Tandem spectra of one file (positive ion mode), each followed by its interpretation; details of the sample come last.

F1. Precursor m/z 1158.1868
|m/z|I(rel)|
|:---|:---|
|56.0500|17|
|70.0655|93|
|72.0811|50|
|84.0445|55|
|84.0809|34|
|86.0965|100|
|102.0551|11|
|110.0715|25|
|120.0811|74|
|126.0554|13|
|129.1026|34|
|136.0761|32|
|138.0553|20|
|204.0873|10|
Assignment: Low-mass fragments fit 138.0553 C7H8NO2+, 136.0761 C8H10NO+, 129.1026 C6H13N2O+, 126.0554 C6H8NO2+, 120.0811 C8H10N+, 110.0715 C5H8N3+, 102.0551 C4H8NO2+, 86.0965 C5H12N+, 84.0809 C5H10N+, 84.0445 C4H6NO+, 72.0811 C4H10N+, 70.0655 C4H8N+, 56.0500 C3H6N+. No formula scored well. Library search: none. RT = 268 s

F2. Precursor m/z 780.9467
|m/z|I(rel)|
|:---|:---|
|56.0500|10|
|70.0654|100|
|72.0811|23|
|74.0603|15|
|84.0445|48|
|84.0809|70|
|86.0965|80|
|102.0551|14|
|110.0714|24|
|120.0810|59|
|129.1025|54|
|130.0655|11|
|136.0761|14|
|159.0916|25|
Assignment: Low-mass fragments fit 159.0916 C10H11N2+, 136.0761 C8H10NO+, 130.0655 C9H8N+, 129.1025 C6H13N2O+, 120.0810 C8H10N+, 110.0714 C5H8N3+, 102.0551 C4H8NO2+, 86.0965 C5H12N+, 84.0809 C5H10N+, 84.0445 C4H6NO+, 74.0603 C3H8NO+, 72.0811 C4H10N+, 70.0654 C4H8N+, 56.0500 C3H6N+. No formula scored well. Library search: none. RT = 265 s

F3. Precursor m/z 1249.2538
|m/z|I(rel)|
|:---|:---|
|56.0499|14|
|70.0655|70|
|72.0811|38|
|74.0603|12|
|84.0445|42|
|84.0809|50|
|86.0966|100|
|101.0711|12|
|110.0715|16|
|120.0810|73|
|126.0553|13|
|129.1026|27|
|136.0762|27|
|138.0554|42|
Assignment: Low-mass fragments fit 138.0554 C7H8NO2+, 136.0762 C8H10NO+, 129.1026 C6H13N2O+, 126.0553 C6H8NO2+, 120.0810 C8H10N+, 110.0715 C5H8N3+, 101.0711 C4H9N2O+, 86.0966 C5H12N+, 84.0809 C5H10N+, 84.0445 C4H6NO+, 74.0603 C3H8NO+, 72.0811 C4H10N+, 70.0655 C4H8N+, 56.0499 C3H6N+. No formula scored well. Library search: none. RT = 260 s

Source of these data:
Species: Homo sapiens
MS platform: Q Exactive
Study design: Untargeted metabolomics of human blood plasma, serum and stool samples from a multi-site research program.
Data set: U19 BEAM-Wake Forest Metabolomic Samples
Tags: Serum, Plasma, Fecal
Accession: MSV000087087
